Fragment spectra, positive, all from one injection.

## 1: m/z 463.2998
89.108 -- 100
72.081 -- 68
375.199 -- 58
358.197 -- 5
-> Formula candidates: C26H43N2O3S+, score 0.69. The first would be C26H42N2O3S as [M+H]+. Under C26H43N2O3S+: peaks explained: 375.199 C22H31O3S+, 89.108 C4H13N2+, 72.081 C4H10N+. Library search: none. Retention 10.6 min.

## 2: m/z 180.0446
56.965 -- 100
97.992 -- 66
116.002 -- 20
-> Likely calcium adduct ion: CaC6H10N3O+. Retention 11.2 min.

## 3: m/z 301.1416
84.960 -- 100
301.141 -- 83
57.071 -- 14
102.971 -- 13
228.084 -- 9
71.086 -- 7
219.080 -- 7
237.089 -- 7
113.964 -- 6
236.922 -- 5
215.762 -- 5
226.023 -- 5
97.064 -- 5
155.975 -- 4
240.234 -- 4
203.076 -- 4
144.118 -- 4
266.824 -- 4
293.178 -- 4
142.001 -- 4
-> Ion formula probably C16H22NaO4+. Much of the strong signal is not assigned to this ion. Retention 14.2 min.

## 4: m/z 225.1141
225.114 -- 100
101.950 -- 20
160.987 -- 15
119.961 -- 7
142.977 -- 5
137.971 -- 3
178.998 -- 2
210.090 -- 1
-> Ion formula probably C13H13N4+. Retention 4.8 min.

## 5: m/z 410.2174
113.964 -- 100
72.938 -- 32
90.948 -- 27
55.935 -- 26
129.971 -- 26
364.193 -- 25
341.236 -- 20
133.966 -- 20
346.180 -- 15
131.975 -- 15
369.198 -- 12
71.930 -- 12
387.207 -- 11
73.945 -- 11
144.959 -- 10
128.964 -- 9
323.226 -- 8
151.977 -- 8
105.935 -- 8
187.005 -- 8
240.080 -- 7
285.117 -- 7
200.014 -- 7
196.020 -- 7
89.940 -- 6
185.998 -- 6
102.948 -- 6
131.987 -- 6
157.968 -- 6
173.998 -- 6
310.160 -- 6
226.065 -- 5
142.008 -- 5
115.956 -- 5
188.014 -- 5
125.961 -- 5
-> Likely iron adduct ion: FeC15H38N4O5+. Retention 14.5 min.

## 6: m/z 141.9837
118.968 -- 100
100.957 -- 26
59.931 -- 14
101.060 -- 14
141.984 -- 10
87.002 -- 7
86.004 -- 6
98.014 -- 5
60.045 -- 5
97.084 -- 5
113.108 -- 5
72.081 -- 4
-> No formula scored well. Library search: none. Retention 10.8 min.

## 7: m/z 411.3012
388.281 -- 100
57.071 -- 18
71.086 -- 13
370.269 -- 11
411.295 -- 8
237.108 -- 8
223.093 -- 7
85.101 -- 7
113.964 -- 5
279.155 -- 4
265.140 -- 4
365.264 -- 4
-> Small ions: 85.101 C6H13+, 71.086 C5H11+, 57.071 C4H9+. No formula scored well. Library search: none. Retention 14.3 min.

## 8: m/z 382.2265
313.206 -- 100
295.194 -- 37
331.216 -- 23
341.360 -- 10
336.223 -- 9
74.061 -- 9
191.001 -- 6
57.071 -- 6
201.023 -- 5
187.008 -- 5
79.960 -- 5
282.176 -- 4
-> Small ions: 74.061 C3H8NO+, 57.071 C4H9+. Formula candidates: C20H33ClN3O2+, score 0.10. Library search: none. Retention 14.1 min.

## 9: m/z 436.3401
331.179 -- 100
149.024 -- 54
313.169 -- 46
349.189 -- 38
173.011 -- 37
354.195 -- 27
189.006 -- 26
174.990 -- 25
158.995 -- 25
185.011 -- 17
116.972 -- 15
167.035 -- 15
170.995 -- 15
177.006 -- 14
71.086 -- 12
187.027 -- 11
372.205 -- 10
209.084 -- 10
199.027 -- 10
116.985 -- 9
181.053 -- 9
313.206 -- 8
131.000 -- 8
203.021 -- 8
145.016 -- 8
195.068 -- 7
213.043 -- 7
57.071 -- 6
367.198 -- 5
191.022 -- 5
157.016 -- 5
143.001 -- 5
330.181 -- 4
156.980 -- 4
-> Small ions: 71.086 C5H11+, 57.071 C4H9+. No formula scored well. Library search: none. Retention 14.1 min.

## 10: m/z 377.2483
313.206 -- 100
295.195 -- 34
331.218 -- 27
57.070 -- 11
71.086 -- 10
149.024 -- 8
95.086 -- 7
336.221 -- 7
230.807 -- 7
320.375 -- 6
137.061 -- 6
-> Small ions: 95.086 C7H11+, 71.086 C5H11+, 57.070 C4H9+. No formula scored well. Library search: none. Retention 11.1 min.

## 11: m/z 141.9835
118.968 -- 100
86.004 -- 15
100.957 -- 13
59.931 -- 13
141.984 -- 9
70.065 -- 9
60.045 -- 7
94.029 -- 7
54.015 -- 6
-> No formula scored well. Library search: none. Retention 11.3 min.

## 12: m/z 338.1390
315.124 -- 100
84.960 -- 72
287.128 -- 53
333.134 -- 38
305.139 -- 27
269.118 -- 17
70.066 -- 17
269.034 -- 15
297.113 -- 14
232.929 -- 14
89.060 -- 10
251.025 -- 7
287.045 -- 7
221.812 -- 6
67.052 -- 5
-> Small ions: 89.060 C4H9O2+, 70.066 C4H8N+. Commonly read as 70.066 (proline immonium), though other structures fit. No formula scored well. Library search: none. Retention 5.3 min.

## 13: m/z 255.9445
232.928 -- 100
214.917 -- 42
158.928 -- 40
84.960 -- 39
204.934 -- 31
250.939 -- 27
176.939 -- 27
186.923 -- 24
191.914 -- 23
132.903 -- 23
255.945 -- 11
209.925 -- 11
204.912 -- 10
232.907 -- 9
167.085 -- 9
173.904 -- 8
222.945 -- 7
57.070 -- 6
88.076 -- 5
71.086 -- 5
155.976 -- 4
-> Reads as inorganic or metal-containing ion. Retention 14.1 min.

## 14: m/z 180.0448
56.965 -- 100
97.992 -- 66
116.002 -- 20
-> Likely calcium adduct ion: CaC6H10N3O+. Retention 9.7 min.

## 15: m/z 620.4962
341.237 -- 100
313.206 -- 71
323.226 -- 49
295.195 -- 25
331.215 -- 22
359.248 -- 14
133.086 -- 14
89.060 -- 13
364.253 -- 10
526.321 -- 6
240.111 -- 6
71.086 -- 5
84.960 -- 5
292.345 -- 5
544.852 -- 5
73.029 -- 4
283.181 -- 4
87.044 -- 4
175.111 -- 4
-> Small ions: 133.086 C6H13O3+, 89.060 C4H9O2+, 71.086 C5H11+. No formula scored well. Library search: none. Retention 14.1 min.

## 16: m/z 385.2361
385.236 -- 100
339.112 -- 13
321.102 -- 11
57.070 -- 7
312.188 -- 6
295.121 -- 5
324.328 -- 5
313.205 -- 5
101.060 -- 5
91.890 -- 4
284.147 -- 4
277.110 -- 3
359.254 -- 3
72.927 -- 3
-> Small ions: 101.060 C5H9O2+, 57.070 C4H9+. No formula scored well. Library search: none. Retention 14.2 min.

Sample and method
Organism: Lactobacillus reuteri
Mass spectrometer: Q Exactive
Run details: extract: methanol-water (1:1); setting: anaerobic culture; method: C18 reverse phase, positive mode, Q Exactive; time: 48 h; medium: diluted BHI (5x) with added chemical compounds
Data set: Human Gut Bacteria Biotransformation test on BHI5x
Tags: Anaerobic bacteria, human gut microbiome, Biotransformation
